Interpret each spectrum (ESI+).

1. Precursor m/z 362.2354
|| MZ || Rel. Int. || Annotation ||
|| 60.0812 || 0.10 || C3H10N+ ||
|| 81.0700 || 0.07 || C6H9+ ||
|| 85.0284 || 1.00 || C4H5O2+ ||
|| 86.0964 || 0.21 || C5H12N+ ||
|| 88.0393 || 0.61 || C3H6NO2+ ||
|| 93.0698 || 0.07 || C7H9+ ||
|| 95.0854 || 0.08 || C7H11+ ||
|| 107.0854 || 0.06 || C8H11+ ||
|| 109.1008 || 0.06 || C8H13+ ||
|| 120.9954 || 0.14 || C3H5O3S+ ||
|| 130.0862 || 0.13 || C6H12NO2+ ||
|| 135.1166 || 0.12 || C10H15+ ||
|| 138.0218 || 0.33 || C3H8NO3S+ ||
|| 153.1274 || 0.07 || C10H17O+ ||
|| 197.1357 || 0.18 || C12H21S+ ||
|| 255.1587 || 0.18 || C14H23O4+ ||
|| 290.1817 || 0.08 ||  ||
|| 362.2359 || 0.48 || C18H36NO4S+ precursor ||
Annotation: Tentative composition C18H36NO4S+. This scan alone may not settle the call. RT 276 s.
Chance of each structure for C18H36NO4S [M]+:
  C[N+](C)(C)CC(CC(=O)O)OC(=O)CCCCCCCCCCS (in silico) 0.06
  CSCCCCCCCCCC(=O)OC(CC(=O)O)C[N+](C)(C)C (in silico) 0.06
  none of these 0.88

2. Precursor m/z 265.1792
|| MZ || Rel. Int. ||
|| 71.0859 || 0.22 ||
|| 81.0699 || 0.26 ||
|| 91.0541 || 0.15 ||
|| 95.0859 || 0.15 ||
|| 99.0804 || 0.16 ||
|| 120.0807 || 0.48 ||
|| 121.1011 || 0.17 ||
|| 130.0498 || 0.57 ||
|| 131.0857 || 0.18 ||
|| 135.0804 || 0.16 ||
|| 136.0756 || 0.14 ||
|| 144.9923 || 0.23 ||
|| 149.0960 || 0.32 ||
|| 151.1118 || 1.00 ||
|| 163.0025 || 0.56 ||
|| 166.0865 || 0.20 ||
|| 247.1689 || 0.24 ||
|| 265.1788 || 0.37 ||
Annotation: Mass differences fit H2O to 247.1689. By mass alone: 151.1118 C10H15O+, 149.0960 C10H13O+, 135.0804 C9H11O+, 131.0857 C10H11+, 121.1011 C9H13+, 99.0804 C6H11O+, 95.0859 C7H11+, 91.0541 C7H7+, 81.0699 C6H9+, 71.0859 C5H11+. RT 271 s.

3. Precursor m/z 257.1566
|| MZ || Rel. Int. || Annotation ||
|| 55.0547 || 0.26 || C4H7+ ||
|| 61.0110 || 0.26 || C2H5S+ ||
|| 67.0546 || 0.23 || C5H7+ ||
|| 69.0702 || 0.96 || C5H9+ ||
|| 81.0700 || 0.66 || C6H9+ ||
|| 83.0856 || 0.18 || C6H11+ ||
|| 85.0107 || 0.25 || C4H5S+ ||
|| 93.0699 || 0.15 || C7H9+ ||
|| 95.0855 || 0.78 || C7H11+ ||
|| 119.0855 || 0.25 || C9H11+ ||
|| 127.0212 || 0.31 || C6H7OS+ ||
|| 133.1012 || 0.15 || C10H13+ ||
|| 135.1167 || 0.21 || C10H15+ ||
|| 137.1324 || 0.27 || C10H17+ ||
|| 145.0318 || 0.19 || C6H9O2S+ ||
|| 161.1325 || 0.31 || C12H17+ ||
|| 169.1045 || 1.00 || C10H17S+ ||
|| 229.1256 || 0.18 || C12H21O2S+ ||
Annotation: Tentative composition C14H25O2S+. RT 267 s.

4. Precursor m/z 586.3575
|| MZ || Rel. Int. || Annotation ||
|| 60.8929 || 0.04 ||  ||
|| 81.0701 || 0.21 || C6H9+ ||
|| 95.0854 || 0.07 || C7H11+ ||
|| 105.0698 || 0.05 || C8H9+ ||
|| 133.1006 || 0.06 || C10H13+ ||
|| 135.1165 || 0.18 || C10H15+ ||
|| 141.0181 || 0.08 || C6H5O4+ ||
|| 143.9592 || 0.05 ||  ||
|| 147.1165 || 0.08 || C11H15+ ||
|| 149.1324 || 0.07 || C11H17+ ||
|| 161.1317 || 0.06 || C12H17+ ||
|| 174.9700 || 0.06 ||  ||
|| 215.1792 || 0.06 || C16H23+ ||
|| 221.1525 || 0.06 || C14H21O2+ ||
|| 339.2706 || 0.08 ||  ||
|| 357.2787 || 1.00 || C24H37O2+ ||
|| 358.2802 || 0.10 ||  ||
Annotation: Tentatively hyodeoxycholate 6-O-(beta-glucuronate), CC(CCC(=O)O)C1CCC2C3CC(OC4OC(C(=O)O)C(O)C(O)C4O)C4CC(O)CCC4(C)C3CCC12C or a related isomer (C30H48O10, [M+NH4]+). RT 277 s.
Chance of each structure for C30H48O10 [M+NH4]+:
  hyodeoxycholate 6-O-(beta-glucuronate), CC(CCC(=O)O)C1CCC2C3CC(OC4OC(C(=O)O)C(O)C(O)C4O)C4CC(O)CCC4(C)C3CCC12C 0.24
  chenodeoxycholoyl-24-O-(beta-glucuronate), CC(CCC(=O)OC1OC(C(=O)O)C(O)C(O)C1O)C1CCC2C3C(O)CC4CC(O)CCC4(C)C3CCC12C 0.10
  hyodeoxycholoyl-24-O-(beta-glucuronate), CC(CCC(=O)OC1OC(C(=O)O)C(O)C(O)C1O)C1CCC2C3CC(O)C4CC(O)CCC4(C)C3CCC12C 0.06
  deoxycholic acid 3-glucuronide, CC(CCC(=O)O)C1CCC2C3CCC4CC(OC5OC(C(=O)O)C(O)C(O)C5O)CCC4(C)C3CC(O)C12C 0.06
  none of these 0.54

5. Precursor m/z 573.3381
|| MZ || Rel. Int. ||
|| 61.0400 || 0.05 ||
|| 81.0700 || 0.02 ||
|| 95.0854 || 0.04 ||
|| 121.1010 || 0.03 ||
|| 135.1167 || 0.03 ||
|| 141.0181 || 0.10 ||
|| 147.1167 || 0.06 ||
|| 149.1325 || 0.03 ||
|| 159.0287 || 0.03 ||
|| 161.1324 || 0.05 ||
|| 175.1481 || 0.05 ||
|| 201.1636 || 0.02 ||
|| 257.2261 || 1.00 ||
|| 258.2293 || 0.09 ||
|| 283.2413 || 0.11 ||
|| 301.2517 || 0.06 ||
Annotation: Ranked ion formulas (unconfirmed): C28H49N2O10+, score 0.36. By mass alone: 161.1324 C12H17+, 147.1167 C11H15+. RT 269 s.

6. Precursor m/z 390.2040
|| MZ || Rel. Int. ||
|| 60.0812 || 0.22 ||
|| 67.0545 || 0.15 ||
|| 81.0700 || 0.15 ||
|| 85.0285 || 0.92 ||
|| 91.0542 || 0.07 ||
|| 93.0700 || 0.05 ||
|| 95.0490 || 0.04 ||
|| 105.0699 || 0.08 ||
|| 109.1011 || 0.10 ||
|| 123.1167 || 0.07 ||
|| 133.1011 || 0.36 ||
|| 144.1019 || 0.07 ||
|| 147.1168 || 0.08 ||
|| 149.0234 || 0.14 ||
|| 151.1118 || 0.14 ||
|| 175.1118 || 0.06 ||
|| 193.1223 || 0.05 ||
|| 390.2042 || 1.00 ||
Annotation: Ranked ion formulas (unconfirmed): C18H33NO6P+, score 0.13; C25H28NO3+, score 0.11. By mass alone: 151.1118 C10H15O+, 147.1168 C11H15+, 144.1019 C7H14NO2+, 133.1011 C10H13+, 123.1167 C9H15+, 109.1011 C8H13+, 105.0699 C8H9+, 91.0542 C7H7+, 85.0285 C4H5O2+, 81.0700 C6H9+, 67.0545 C5H7+, 60.0812 C3H10N+. Often a marker: 85.0285 (the acylcarnitine marker); isomers are possible. RT 269 s.

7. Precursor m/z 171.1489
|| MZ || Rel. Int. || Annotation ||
|| 55.0546 || 0.22 || C4H7+ ||
|| 69.0702 || 0.41 || C5H9+ ||
|| 72.0446 || 0.44 || C3H6NO+ ||
|| 83.0856 || 0.29 || C6H11+ ||
|| 84.0445 || 0.36 || C4H6NO+ ||
|| 89.0709 || 0.70 || C3H9N2O+ ||
|| 93.0698 || 0.16 || C7H9+ ||
|| 97.0647 || 0.41 || C6H9O+ ||
|| 98.0235 || 0.21 ||  ||
|| 100.0756 || 0.75 || C5H10NO+ ||
|| 107.0854 || 0.16 || C8H11+ ||
|| 126.0914 || 0.28 || C7H12NO+ ||
|| 128.0230 || 0.19 ||  ||
|| 130.0499 || 0.40 ||  ||
|| 135.1164 || 0.22 ||  ||
|| 148.9772 || 0.21 ||  ||
|| 154.0861 || 0.29 ||  ||
|| 171.1490 || 1.00 || C9H19N2O+ precursor ||
Annotation: C9H19N2O+; most likely C9H18N2O as [M+H]+. No structure assigned. RT 277 s.

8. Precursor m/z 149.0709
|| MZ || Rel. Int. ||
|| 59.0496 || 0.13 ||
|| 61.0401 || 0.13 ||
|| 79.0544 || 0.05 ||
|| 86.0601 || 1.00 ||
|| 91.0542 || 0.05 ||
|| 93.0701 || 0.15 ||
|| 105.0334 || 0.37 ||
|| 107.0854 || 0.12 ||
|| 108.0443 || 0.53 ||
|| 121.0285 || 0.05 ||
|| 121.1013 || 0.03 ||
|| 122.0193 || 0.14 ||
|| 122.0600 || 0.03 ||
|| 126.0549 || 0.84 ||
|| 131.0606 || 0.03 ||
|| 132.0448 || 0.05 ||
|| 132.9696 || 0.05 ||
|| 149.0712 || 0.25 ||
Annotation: Tentative composition C8H9N2O+. RT 278 s.

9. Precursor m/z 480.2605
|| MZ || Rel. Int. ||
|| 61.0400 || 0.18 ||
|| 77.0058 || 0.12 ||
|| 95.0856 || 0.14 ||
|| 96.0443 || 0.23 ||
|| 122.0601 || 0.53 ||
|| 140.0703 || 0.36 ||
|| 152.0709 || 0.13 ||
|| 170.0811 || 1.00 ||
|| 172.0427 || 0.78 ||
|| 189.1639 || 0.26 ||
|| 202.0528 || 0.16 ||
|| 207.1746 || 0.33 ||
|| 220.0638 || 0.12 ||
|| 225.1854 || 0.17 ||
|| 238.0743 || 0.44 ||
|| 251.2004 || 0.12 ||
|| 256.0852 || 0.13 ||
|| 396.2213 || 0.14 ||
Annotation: Ranked ion formulas (unconfirmed): C22H42NO8S+, score 0.14. By mass alone: 170.0811 C8H12NO3+, 152.0709 C8H10NO2+, 122.0601 C7H8NO+, 96.0443 C5H6NO+, 95.0856 C7H11+. RT 267 s.

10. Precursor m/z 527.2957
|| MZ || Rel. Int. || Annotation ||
|| 61.0400 || 1.00 ||  ||
|| 81.0699 || 0.02 ||  ||
|| 121.1014 || 0.02 ||  ||
|| 135.1165 || 0.03 ||  ||
|| 141.0181 || 0.08 || C6H5O4+ ||
|| 145.1010 || 0.05 || C11H13+ ||
|| 147.1167 || 0.05 || C11H15+ ||
|| 159.1170 || 0.04 ||  ||
|| 161.1323 || 0.03 ||  ||
|| 173.1324 || 0.04 ||  ||
|| 199.1479 || 0.06 || C15H19+ ||
|| 215.1793 || 0.07 || C16H23+ ||
|| 255.2104 || 0.74 || C19H27+ ||
|| 256.2137 || 0.08 ||  ||
|| 273.2207 || 0.39 || C19H29O+ ||
|| 274.2247 || 0.04 ||  ||
|| 291.2311 || 0.11 || C19H31O2+ ||
|| 431.2423 || 0.05 || C25H35O6+ ||
Annotation: Tentative composition C26H43N2O9+. Another ion of the same compound would help confirm this. RT 273 s.

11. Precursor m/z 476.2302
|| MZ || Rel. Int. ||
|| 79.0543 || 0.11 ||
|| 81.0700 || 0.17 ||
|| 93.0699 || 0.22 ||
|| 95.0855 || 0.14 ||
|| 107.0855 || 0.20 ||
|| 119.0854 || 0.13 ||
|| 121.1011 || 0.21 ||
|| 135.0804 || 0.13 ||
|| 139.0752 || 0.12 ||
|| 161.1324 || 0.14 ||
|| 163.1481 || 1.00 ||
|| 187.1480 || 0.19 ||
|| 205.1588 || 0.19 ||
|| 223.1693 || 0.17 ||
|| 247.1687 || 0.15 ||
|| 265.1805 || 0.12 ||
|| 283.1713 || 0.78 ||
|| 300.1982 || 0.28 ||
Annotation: Ranked ion formulas (unconfirmed): C22H38NO8S+, score 0.42. Mass differences fit C6H8O6 to 300.1982. By mass alone: 163.1481 C12H19+, 161.1324 C12H17+, 135.0804 C9H11O+, 121.1011 C9H13+, 119.0854 C9H11+, 107.0855 C8H11+, 95.0855 C7H11+, 93.0699 C7H9+, 81.0700 C6H9+, 79.0543 C6H7+. RT 274 s.

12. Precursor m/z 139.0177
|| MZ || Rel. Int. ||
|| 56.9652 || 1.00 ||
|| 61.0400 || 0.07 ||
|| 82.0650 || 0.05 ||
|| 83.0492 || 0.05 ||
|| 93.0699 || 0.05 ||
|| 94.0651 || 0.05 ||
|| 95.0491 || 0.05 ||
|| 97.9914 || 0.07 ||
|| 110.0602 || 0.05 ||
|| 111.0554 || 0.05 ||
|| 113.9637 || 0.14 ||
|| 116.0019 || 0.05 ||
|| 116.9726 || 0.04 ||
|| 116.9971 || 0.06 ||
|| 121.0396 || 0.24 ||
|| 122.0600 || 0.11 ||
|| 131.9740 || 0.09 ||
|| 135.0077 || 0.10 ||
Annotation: Probably not a sample metabolite as such: calcium adduct ion, CaC4H7N2O+. This scan alone may not settle the call. RT 276 s.

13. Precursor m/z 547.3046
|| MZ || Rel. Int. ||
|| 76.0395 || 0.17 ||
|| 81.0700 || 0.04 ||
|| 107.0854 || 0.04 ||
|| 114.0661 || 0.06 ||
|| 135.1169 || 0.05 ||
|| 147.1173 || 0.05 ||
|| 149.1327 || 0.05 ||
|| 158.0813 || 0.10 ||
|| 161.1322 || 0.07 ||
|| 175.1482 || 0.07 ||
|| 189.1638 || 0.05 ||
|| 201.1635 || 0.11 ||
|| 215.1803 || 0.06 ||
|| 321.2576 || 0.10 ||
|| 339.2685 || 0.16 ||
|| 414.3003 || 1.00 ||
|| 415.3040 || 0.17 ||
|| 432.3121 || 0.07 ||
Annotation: The ion is C26H47N2O8S+. RT 271 s.

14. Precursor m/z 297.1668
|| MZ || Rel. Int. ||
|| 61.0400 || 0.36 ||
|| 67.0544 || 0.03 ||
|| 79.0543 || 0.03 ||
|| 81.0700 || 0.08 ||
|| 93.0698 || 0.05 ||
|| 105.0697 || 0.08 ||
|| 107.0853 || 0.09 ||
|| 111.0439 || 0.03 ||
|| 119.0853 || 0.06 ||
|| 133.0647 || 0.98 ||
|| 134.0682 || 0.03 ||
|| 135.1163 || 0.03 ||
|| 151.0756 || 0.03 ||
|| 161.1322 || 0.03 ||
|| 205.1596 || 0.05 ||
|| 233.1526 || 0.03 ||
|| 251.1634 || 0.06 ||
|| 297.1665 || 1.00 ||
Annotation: By mass alone: 119.0853 C9H11+, 107.0853 C8H11+, 105.0697 C8H9+, 93.0698 C7H9+, 81.0700 C6H9+. RT 278 s.

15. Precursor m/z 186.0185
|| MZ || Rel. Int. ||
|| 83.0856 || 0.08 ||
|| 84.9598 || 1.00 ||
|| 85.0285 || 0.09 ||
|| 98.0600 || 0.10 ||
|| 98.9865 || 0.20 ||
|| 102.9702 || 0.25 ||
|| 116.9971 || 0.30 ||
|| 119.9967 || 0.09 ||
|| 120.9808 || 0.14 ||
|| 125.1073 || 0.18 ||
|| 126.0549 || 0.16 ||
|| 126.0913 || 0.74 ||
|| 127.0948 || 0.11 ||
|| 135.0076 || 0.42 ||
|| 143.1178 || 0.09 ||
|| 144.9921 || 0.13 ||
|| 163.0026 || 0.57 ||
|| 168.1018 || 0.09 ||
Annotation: Unknown. RT 275 s.

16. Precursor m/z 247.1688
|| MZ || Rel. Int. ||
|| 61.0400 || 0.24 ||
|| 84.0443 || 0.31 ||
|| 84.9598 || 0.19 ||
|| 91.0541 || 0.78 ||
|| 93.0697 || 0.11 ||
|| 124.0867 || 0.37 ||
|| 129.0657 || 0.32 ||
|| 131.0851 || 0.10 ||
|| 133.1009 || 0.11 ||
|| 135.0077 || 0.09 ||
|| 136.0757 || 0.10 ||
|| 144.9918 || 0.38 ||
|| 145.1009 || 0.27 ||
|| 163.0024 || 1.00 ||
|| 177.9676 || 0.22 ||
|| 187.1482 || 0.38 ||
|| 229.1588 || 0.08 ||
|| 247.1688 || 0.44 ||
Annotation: The ion is C16H23O2+. Some main peaks are unassigned, so the spectrum may be mixed. RT 278 s.

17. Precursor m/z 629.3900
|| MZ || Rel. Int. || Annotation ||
|| 81.0700 || 0.14 || C6H9+ ||
|| 107.0854 || 0.14 || C8H11+ ||
|| 109.1011 || 0.25 || C8H13+ ||
|| 127.1117 || 0.20 || C8H15O+ ||
|| 143.1066 || 0.18 || C8H15O2+ ||
|| 145.1012 || 0.15 || C11H13+ ||
|| 159.1169 || 0.14 || C12H15+ ||
|| 161.1324 || 0.12 || C12H17+ ||
|| 201.1636 || 0.13 || C15H21+ ||
|| 213.1637 || 0.12 || C16H21+ ||
|| 253.1948 || 0.28 || C19H25+ ||
|| 281.2260 || 0.13 || C21H29+ ||
|| 357.2787 || 0.14 || C24H37O2+ ||
|| 363.3047 || 0.24 ||  ||
|| 381.3151 || 1.00 ||  ||
|| 382.3180 || 0.12 ||  ||
|| 399.3256 || 0.89 || C27H43O2+ ||
|| 417.3357 || 0.16 || C27H45O3+ ||
Annotation: C33H57O11+; most likely C33H56O11 as [M+H]+. No structure assigned. RT 272 s.

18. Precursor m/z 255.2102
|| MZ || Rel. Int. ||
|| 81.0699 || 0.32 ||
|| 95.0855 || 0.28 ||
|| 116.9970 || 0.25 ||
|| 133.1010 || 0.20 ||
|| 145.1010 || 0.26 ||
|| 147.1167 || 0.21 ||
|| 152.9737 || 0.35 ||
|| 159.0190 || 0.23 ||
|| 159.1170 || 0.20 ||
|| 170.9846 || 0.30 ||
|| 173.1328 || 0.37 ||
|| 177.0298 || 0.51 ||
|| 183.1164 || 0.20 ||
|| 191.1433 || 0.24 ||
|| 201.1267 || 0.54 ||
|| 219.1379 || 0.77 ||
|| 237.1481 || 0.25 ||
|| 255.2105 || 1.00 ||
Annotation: Tentative composition C19H27+. This scan alone may not settle the call. Some main peaks are unassigned, so the spectrum may be mixed. RT 274 s.

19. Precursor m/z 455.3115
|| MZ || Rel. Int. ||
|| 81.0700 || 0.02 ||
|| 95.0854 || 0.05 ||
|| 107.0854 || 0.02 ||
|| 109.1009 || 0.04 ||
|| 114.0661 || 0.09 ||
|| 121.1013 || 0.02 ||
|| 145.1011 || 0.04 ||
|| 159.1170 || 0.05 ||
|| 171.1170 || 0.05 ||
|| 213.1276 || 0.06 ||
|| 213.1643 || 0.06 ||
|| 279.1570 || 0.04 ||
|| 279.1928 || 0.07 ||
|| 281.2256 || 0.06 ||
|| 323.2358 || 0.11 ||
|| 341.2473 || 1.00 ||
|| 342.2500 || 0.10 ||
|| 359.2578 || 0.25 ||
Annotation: Ranked ion formulas (unconfirmed): C24H43N2O6+, score 0.25. By mass alone: 159.1170 C12H15+, 114.0661 C4H8N3O+. RT 275 s.

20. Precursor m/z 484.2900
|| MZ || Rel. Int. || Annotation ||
|| 81.0699 || 0.03 ||  ||
|| 133.1011 || 0.03 ||  ||
|| 135.1167 || 0.05 || C10H15+ ||
|| 141.0181 || 0.25 || C6H5O4+ ||
|| 145.1011 || 0.08 || C11H13+ ||
|| 147.1168 || 0.06 || C11H15+ ||
|| 159.0285 || 0.03 ||  ||
|| 159.1169 || 0.06 || C12H15+ ||
|| 161.1324 || 0.03 ||  ||
|| 173.1323 || 0.06 || C13H17+ ||
|| 199.1479 || 0.08 || C15H19+ ||
|| 215.1795 || 0.10 || C16H23+ ||
|| 255.2104 || 1.00 || C19H27+ ||
|| 256.2137 || 0.09 ||  ||
|| 273.2207 || 0.56 || C19H29O+ ||
|| 274.2240 || 0.05 ||  ||
|| 291.2310 || 0.16 || C19H31O2+ ||
|| 431.2425 || 0.05 || C25H35O6+ ||
Annotation: Likely Androsterone glucuronide, CC12CCC3C(CCC4CC(OC5OC(C(=O)O)C(O)C(O)C5O)CCC43C)C1CCC2=O or a close isomer (C25H38O8, [M+NH4]+). RT 273 s.
Chance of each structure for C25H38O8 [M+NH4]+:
  Androsterone glucuronide, CC12CCC3C(CCC4CC(OC5OC(C(=O)O)C(O)C(O)C5O)CCC43C)C1CCC2=O 0.75
  5alpha-dihydrotestosterone 17-O-(beta-glucuronate), CC12CCC(=O)CC1CCC1C2CCC2(C)C(OC3OC(C(=O)O)C(O)C(O)C3O)CCC12 0.05
  none of these 0.20

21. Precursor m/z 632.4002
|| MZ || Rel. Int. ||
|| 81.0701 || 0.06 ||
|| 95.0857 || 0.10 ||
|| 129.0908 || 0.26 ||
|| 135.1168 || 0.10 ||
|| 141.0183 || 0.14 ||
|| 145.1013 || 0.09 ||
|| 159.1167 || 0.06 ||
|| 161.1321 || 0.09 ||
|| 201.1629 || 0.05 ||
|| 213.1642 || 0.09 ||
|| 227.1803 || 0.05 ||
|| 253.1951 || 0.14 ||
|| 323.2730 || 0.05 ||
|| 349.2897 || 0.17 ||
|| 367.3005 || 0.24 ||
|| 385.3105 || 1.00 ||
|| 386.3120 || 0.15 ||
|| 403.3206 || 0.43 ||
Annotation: C32H58NO11+; most likely C32H54O11 as [M+NH4]+. No structure assigned. RT 268 s.

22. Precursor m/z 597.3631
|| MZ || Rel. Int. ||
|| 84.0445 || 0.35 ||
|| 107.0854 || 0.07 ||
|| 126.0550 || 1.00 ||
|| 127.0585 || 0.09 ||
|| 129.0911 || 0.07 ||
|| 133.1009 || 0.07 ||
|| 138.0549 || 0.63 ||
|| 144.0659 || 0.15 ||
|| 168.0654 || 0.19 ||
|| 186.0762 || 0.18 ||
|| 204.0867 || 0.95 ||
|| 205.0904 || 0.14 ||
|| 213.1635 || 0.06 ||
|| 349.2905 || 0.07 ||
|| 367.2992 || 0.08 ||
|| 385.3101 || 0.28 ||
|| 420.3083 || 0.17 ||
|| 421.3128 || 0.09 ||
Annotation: The ion is C32H53O10+. This scan alone may not settle the call. Some main peaks are unassigned, so the spectrum may be mixed. RT 268 s.

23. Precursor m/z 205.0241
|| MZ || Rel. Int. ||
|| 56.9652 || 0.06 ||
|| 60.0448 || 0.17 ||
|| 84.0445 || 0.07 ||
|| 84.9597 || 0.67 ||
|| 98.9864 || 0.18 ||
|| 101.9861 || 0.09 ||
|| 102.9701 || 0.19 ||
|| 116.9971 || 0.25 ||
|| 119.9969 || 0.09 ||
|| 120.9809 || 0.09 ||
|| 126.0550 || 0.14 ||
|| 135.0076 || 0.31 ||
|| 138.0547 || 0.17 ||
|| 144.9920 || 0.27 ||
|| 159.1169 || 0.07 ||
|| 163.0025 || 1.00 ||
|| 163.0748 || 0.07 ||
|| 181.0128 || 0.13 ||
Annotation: Probably not a sample metabolite as such: calcium adduct ion, CaC3H9N4O4+. RT 273 s.

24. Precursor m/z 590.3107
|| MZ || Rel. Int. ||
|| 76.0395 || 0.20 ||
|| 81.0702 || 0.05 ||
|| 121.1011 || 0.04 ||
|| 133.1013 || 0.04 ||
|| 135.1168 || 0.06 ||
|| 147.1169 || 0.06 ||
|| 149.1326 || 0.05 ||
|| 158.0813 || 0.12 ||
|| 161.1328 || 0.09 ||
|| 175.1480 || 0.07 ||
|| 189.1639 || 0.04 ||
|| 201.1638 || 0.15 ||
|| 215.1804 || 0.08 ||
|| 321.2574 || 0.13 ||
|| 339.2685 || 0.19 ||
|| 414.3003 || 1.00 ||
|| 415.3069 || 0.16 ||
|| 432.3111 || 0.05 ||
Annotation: Ranked ion formulas (unconfirmed): C35H44NO7+, score 0.53. Assuming C35H44NO7+: fragment formulas: 339.2685 C24H35O+, 321.2574 C24H33+, 215.1804 C16H23+, 201.1638 C15H21+, 189.1639 C14H21+, 175.1480 C13H19+, 161.1328 C12H17+, 158.0813 C7H12NO3+, 149.1326 C11H17+, 147.1169 C11H15+, 135.1168 C10H15+, 133.1013 C10H13+, 121.1011 C9H13+, 81.0702 C6H9+, 76.0395 C2H6NO2+. RT 271 s.

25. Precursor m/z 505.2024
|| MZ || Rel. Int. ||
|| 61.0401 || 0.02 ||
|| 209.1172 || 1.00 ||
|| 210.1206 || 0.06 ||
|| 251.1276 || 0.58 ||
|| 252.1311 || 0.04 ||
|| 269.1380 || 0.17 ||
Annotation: Ranked ion formulas (unconfirmed): C21H33N2O12+, score 0.70. Assuming C21H33N2O12+: main product ions: 269.1380 C14H21O5+, 251.1276 C14H19O4+, 209.1172 C12H17O3+. RT 269 s.

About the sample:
Species: Homo sapiens
MS platform: Q Exactive
Study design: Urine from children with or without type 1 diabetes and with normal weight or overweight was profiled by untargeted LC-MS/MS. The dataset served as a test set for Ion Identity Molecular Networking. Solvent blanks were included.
Method: C18 RP-UHPLC, positive mode, Q Exactive
Material: urine
Study: IIN - Seed Urine Data
